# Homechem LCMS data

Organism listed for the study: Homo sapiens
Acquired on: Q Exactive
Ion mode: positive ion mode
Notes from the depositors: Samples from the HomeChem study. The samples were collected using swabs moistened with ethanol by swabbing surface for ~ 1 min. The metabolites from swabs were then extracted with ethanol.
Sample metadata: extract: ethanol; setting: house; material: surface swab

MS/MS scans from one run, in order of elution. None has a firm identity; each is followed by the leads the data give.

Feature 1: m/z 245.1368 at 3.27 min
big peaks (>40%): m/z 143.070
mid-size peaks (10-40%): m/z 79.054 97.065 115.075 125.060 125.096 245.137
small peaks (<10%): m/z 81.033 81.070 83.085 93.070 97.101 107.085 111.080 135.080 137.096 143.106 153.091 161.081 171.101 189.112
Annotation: Small ions: 171.101 C9H15O3+, 161.081 C7H13O4+, 143.070 C7H11O3+, 125.060 C7H9O2+, 115.075 C6H11O2+, 107.085 C8H11+, 97.065 C6H9O+, 79.054 C6H7+.

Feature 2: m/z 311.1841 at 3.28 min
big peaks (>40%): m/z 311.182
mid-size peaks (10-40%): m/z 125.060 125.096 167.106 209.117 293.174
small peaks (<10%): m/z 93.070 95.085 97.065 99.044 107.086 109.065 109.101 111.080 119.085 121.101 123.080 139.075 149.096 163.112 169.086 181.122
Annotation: Neutral losses: H2O to 293.174. Ranked ion formulas (unconfirmed): C17H27O5+ 0.85. Assuming C17H27O5+: peaks explained: 293.174 C17H25O4+, 209.117 C12H17O3+, 181.122 C11H17O2+, 169.086 C9H13O3+, 167.106 C10H15O2+, 163.112 C11H15O+, 149.096 C10H13O+, 139.075 C8H11O2+, 125.060 C7H9O2+, 119.085 C9H11+, 111.080 C7H11O+, 109.101 C8H13+, 109.065 C7H9O+, 107.086 C8H11+, 99.044 C5H7O2+, 97.065 C6H9O+, 95.085 C7H11+, 93.070 C7H9+. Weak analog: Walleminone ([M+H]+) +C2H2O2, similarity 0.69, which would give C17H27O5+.

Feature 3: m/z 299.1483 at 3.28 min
big peaks (>40%): m/z 83.086 [C6H11+] 267.170 299.148 [C15H23O6+ (precursor)]
mid-size peaks (10-40%): m/z 79.054 [C6H7+] 81.070 [C6H9+] 91.054 [C7H7+] 93.070 [C7H9+] 95.086 [C7H11+] 97.065 [C6H9O+] 111.080 [C7H11O+] 125.060 [C7H9O2+] 125.096 127.112 [C8H15O+] 133.101 [C10H13+] 139.075 [C8H11O2+] 151.111 [C10H15O+] 157.086 [C8H13O3+] 161.096 [C11H13O+] 175.097 [C8H15O4+] 179.106 [C11H15O2+] 195.101 [C11H15O3+] 281.138 [C15H21O5+]
Annotation: Best ion formula, uncertain: C15H23O6+. Confidence 0.76.
